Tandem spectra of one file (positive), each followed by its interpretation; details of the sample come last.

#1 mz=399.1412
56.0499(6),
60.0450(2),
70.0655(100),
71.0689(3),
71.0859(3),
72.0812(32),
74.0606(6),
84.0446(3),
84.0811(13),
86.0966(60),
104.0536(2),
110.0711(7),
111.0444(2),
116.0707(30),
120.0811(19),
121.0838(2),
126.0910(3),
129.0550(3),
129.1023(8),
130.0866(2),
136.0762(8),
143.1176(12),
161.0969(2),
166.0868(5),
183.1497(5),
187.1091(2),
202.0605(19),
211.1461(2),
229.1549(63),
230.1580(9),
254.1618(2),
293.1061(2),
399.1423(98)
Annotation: Ranked ion formulas (unconfirmed): C18H27N2O4S2+, score 0.18. By mass alone: 136.0762 C8H10NO+, 120.0811 C8H10N+, 116.0707 C5H10NO2+, 110.0711 C5H8N3+, 86.0966 C5H12N+, 84.0811 C5H10N+, 74.0606 C3H8NO+, 72.0812 C4H10N+, 70.0655 C4H8N+, 56.0499 C3H6N+. Possible markers: 120.0811 (phenylalanine immonium), 86.0966 (leucine or isoleucine immonium), 70.0655 (proline immonium). Observed at 2.5 min.

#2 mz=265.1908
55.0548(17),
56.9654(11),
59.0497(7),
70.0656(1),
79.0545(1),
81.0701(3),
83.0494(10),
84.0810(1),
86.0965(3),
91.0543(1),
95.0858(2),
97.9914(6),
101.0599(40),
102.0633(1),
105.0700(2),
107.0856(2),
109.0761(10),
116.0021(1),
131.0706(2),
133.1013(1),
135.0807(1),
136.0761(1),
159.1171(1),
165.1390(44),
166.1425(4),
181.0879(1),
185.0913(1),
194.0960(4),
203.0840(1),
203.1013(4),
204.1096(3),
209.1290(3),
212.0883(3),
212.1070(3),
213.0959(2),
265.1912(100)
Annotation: Ranked ion formulas (unconfirmed): C15H25N2O2+, score 0.19. By mass alone: 165.1390 C10H17N2+, 109.0761 C6H9N2+, 107.0856 C8H11+, 105.0700 C8H9+, 95.0858 C7H11+, 86.0965 C5H12N+, 81.0701 C6H9+, 59.0497 C3H7O+, 55.0548 C4H7+. Observed at 2.5 min.

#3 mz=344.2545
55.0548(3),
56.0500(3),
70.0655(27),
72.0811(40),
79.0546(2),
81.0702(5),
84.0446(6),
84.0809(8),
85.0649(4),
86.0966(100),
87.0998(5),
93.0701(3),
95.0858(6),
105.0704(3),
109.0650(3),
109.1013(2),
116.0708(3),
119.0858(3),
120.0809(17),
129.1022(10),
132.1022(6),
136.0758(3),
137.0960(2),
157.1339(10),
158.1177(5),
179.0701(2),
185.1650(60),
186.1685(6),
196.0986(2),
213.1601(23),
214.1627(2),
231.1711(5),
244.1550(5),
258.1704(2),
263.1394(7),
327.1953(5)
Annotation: [M+H]+ of C17H33N3O4; a weak lead is Val-Leu-Ile, CCC(C)C(NC(=O)C(CC(C)C)NC(=O)C(N)C(C)C)C(=O)O or something close to it. Likely class: Polypeptides. Observed at 2.5 min.
Assigned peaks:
  70.0655: C4H8N+
  72.0811: C4H10N+
  81.0702: C6H9+
  84.0446: C4H6NO+
  84.0809: C5H10N+
  85.0649: C5H9O+
  86.0966: C5H12N+
  95.0858: C7H11+
  120.0809: C8H10N+
  129.1022: C6H13N2O+
  132.1022: C6H14NO2+
  157.1339: C8H17N2O+
  158.1177: C8H16NO2+
  185.1650: C10H21N2O+
  213.1601: C11H21N2O2+
  231.1711: C11H23N2O3+
  244.1550: C12H22NO4+
Candidates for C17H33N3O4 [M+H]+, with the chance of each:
  6% Val-Ile-Ile, CCC(C)C(NC(=O)C(NC(=O)C(N)C(C)C)C(C)CC)C(=O)O
  4% Val-Ile-Leu, CCC(C)C(NC(=O)C(N)C(C)C)C(=O)NC(CC(C)C)C(=O)O
  3% Val-Leu-Ile, CCC(C)C(NC(=O)C(CC(C)C)NC(=O)C(N)C(C)C)C(=O)O
  87% none of these

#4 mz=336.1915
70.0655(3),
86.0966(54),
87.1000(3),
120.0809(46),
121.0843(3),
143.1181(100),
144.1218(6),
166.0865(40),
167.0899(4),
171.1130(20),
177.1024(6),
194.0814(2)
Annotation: [M+H]+ of C17H25N3O4; a weak lead is Gly-Leu-Phe, CC(C)CC(NC(=O)CN)C(=O)NC(Cc1ccccc1)C(=O)O or something close to it. Observed at 2.5 min.
Assigned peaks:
  86.0966: C5H12N+
  120.0809: C8H10N+
  143.1181: C7H15N2O+
  166.0865: C9H12NO2+
  171.1130: C8H15N2O2+
  177.1024: C10H13N2O+
Candidates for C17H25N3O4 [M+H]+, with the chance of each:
  29% Gly-Leu-Phe, CC(C)CC(NC(=O)CN)C(=O)NC(Cc1ccccc1)C(=O)O
  5% Gly-Phe-Leu, CC(C)CC(NC(=O)C(Cc1ccccc1)NC(=O)CN)C(=O)O
  5% Gly-Phe-Ile, CCC(C)C(NC(=O)C(Cc1ccccc1)NC(=O)CN)C(=O)O
  5% Gly-Ile-Phe, CCC(C)C(NC(=O)CN)C(=O)NC(Cc1ccccc1)C(=O)O
  56% none of these

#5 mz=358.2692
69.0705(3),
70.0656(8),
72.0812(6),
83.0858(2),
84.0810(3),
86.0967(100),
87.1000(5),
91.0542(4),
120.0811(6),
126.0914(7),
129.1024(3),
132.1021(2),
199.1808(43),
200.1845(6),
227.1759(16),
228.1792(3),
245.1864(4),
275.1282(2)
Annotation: C18H36N3O4+; most likely C18H35N3O4 as [M+H]+. No structure assigned. Observed at 2.6 min.
Assigned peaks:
  70.0656: C4H8N+
  72.0812: C4H10N+
  86.0967: C5H12N+
  120.0811: C8H10N+
  126.0914: C7H12NO+
  199.1808: C11H23N2O+
  227.1759: C12H23N2O2+
  245.1864: C12H25N2O3+
Candidates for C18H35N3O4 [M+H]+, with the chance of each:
  15% Leu-leu-leu, CC(C)CC(N)C(=O)NC(CC(C)C)C(=O)NC(CC(C)C)C(=O)O
  4% Ile-Ile-Ile, CCC(C)C(N)C(=O)NC(C(=O)NC(C(=O)O)C(C)CC)C(C)CC
  81% none of these

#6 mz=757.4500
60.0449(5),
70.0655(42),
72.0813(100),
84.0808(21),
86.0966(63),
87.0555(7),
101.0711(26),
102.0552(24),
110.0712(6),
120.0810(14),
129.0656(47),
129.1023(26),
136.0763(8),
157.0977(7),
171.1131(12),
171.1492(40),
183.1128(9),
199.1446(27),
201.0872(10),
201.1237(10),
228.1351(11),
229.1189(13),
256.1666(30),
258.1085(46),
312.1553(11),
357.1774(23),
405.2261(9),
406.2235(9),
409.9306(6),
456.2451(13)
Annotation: By mass alone: 136.0763 C8H10NO+, 129.0656 C5H9N2O2+, 120.0810 C8H10N+, 110.0712 C5H8N3+, 102.0552 C4H8NO2+, 101.0711 C4H9N2O+, 87.0555 C3H7N2O+, 86.0966 C5H12N+, 84.0808 C5H10N+, 72.0813 C4H10N+, 70.0655 C4H8N+, 60.0449 C2H6NO+. Possible markers: 86.0966 (leucine or isoleucine immonium), 84.0808 (lysine or pipecolate immonium), 70.0655 (proline immonium). Observed at 2.6 min.

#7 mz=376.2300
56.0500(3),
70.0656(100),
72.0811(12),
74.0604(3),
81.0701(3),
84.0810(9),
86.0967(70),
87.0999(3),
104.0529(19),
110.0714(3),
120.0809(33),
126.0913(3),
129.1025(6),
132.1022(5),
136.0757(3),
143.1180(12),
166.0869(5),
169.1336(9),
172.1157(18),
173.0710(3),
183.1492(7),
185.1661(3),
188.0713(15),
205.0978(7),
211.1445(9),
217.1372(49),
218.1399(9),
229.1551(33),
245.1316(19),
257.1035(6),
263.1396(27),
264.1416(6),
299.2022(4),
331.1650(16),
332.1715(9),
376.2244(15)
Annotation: By mass alone: 120.0809 C8H10N+, 86.0967 C5H12N+, 84.0810 C5H10N+, 72.0811 C4H10N+, 70.0656 C4H8N+. Possible markers: 120.0809 (phenylalanine immonium), 86.0967 (leucine or isoleucine immonium), 70.0656 (proline immonium). Observed at 2.6 min.

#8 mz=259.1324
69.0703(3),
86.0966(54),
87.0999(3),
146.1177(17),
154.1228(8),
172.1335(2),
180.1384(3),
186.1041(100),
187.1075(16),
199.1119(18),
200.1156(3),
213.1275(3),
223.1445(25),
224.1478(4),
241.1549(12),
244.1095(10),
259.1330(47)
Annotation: Precursor loses C2H4O2 to 199.1119. By mass alone: 86.0966 C5H12N+. Possible markers: 86.0966 (leucine or isoleucine immonium). Observed at 2.6 min.

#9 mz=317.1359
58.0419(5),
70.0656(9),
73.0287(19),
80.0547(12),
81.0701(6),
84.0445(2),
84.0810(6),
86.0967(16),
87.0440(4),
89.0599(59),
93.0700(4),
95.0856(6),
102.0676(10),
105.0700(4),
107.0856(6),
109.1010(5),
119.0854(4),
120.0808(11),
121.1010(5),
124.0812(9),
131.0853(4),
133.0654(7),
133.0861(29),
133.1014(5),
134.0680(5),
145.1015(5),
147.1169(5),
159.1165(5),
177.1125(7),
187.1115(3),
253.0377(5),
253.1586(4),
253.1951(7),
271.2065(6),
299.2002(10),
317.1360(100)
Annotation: Best ion formula, uncertain: C13H21N2O7+. This spectrum alone may not be enough to confirm it. Observed at 2.6 min.
Assigned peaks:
  70.0656: C4H8N+
  73.0287: C3H5O2+
  81.0701: C6H9+
  84.0810: C5H10N+
  86.0967: C5H12N+
  87.0440: C4H7O2+
  89.0599: C4H9O2+
  93.0700: C7H9+
  95.0856: C7H11+
  105.0700: C8H9+
  107.0856: C8H11+
  109.1010: C8H13+
  119.0854: C9H11+
  120.0808: C8H10N+
  121.1010: C9H13+
  131.0853: C10H11+
  133.0654: C9H9O+
  133.0861: C6H13O3+
  133.1014: C10H13+
  145.1015: C11H13+
  147.1169: C11H15+
  159.1165: C12H15+
  177.1125: C8H17O4+
  317.1360: C13H21N2O7+ (precursor)

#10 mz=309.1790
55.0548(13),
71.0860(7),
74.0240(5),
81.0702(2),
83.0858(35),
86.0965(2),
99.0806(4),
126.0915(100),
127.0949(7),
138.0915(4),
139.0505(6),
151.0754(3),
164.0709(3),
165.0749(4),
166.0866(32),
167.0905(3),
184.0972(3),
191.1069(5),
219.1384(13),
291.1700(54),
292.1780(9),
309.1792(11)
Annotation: Ranked ion formulas (unconfirmed): C14H26N2NaO4+, score 0.21. By mass alone: 83.0858 C6H11+, 74.0240 C2H4NO2+, 71.0860 C5H11+, 55.0548 C4H7+. Observed at 2.6 min.

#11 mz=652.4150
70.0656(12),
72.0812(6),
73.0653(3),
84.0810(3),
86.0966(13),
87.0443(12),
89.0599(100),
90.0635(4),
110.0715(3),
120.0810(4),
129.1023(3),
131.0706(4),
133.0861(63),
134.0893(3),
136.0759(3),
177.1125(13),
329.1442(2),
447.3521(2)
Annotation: Likely HO-PEG14-OH, OCCOCCOCCOCCOCCOCCOCCOCCOCCOCCOCCOCCOCCOCCO (C28H58O15, [M+NH4]+). Likely class: Organooxygen compounds. Observed at 2.6 min.
Assigned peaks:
  87.0443: C4H7O2+
  89.0599: C4H9O2+
  131.0706: C6H11O3+
  133.0861: C6H13O3+
  177.1125: C8H17O4+
Candidates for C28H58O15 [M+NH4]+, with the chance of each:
  83% HO-PEG14-OH, OCCOCCOCCOCCOCCOCCOCCOCCOCCOCCOCCOCCOCCOCCO
  17% none of these

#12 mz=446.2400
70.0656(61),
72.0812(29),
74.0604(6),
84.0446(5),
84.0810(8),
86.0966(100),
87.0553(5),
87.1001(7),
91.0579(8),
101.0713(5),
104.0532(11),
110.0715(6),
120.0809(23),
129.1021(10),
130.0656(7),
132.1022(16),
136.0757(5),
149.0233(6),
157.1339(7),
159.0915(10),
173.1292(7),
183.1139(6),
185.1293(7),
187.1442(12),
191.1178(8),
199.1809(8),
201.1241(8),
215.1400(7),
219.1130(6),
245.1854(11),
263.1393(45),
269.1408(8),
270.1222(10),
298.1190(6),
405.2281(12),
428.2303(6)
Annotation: Ranked ion formulas (unconfirmed): C22H32N5O5+, score 0.51. Top candidate: [M+H]+ of C22H31N5O5. Under C22H32N5O5+: peaks explained: 428.2303 C22H30N5O4+, 298.1190 C16H16N3O3+, 269.1408 C15H17N4O+, 263.1393 C14H19N2O3+, 245.1854 C12H25N2O3+, 219.1130 C12H15N2O2+, 215.1400 C10H19N2O3+, 201.1241 C9H17N2O3+, 199.1809 C11H23N2O+, 191.1178 C11H15N2O+, 187.1442 C9H19N2O2+, 185.1293 C9H17N2O2+, 183.1139 C9H15N2O2+, 173.1292 C8H17N2O2+, 159.0915 C10H11N2+, 157.1339 C8H17N2O+, 149.0233 C8H5O3+, 136.0757 C8H10NO+, 132.1022 C6H14NO2+, 130.0656 C9H8N+, 129.1021 C6H13N2O+, 120.0809 C8H10N+, 110.0715 C5H8N3+, 101.0713 C4H9N2O+, 87.0553 C3H7N2O+, 86.0966 C5H12N+, 84.0810 C5H10N+, 84.0446 C4H6NO+, 74.0604 C3H8NO+, 72.0812 C4H10N+, 70.0656 C4H8N+. Observed at 2.6 min.

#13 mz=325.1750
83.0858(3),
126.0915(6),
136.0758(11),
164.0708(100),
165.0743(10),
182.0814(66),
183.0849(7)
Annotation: Best ion formula, uncertain: C16H25N2O5+. This spectrum alone may not be enough to confirm it. Observed at 2.6 min.
Assigned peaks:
  126.0915: C7H12NO+
  136.0758: C8H10NO+
  164.0708: C9H10NO2+
  182.0814: C9H12NO3+

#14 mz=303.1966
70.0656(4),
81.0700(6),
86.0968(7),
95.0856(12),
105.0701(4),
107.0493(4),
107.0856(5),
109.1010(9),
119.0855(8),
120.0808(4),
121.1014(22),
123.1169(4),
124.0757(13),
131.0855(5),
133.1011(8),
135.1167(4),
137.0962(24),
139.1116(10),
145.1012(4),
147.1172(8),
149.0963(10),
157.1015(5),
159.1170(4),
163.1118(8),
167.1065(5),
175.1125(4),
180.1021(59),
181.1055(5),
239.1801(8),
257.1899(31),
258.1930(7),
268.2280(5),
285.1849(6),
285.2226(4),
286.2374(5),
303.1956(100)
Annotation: Precursor loses H2O to 285.1849, CH2O2 to 257.1899, CH2O2 + H2O to 239.1801. By mass alone: 159.1170 C12H15+, 157.1015 C12H13+, 147.1172 C11H15+, 145.1012 C11H13+, 135.1167 C10H15+, 133.1011 C10H13+, 131.0855 C10H11+, 123.1169 C9H15+, 121.1014 C9H13+, 119.0855 C9H11+, 109.1010 C8H13+, 107.0856 C8H11+, 105.0701 C8H9+, 95.0856 C7H11+, 86.0968 C5H12N+, 81.0700 C6H9+, 70.0656 C4H8N+. Observed at 2.6 min.

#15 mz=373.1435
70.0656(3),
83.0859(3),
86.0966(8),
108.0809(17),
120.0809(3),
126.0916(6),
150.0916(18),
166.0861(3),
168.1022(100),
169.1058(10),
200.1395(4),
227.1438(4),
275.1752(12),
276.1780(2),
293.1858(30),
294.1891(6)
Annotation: Ranked ion formulas (unconfirmed): C16H25N2O6S+, score 0.19. Precursor loses SO3 to 293.1858. By mass alone: 108.0809 C7H10N+, 86.0966 C5H12N+. Observed at 2.6 min.

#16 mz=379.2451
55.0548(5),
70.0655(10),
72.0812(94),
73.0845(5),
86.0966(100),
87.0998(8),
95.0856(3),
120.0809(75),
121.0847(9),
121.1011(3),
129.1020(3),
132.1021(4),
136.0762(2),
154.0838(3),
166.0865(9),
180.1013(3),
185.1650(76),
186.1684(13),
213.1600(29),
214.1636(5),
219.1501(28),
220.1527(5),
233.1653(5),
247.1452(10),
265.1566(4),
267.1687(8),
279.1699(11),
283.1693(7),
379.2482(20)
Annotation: By mass alone: 120.0809 C8H10N+, 86.0966 C5H12N+, 72.0812 C4H10N+, 70.0655 C4H8N+. Possible markers: 120.0809 (phenylalanine immonium), 86.0966 (leucine or isoleucine immonium). Observed at 2.6 min.

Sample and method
Organism or sample type: Rattus norvegicus
MS platform: Q Exactive
Material: feces
Project: ONR RatStudy
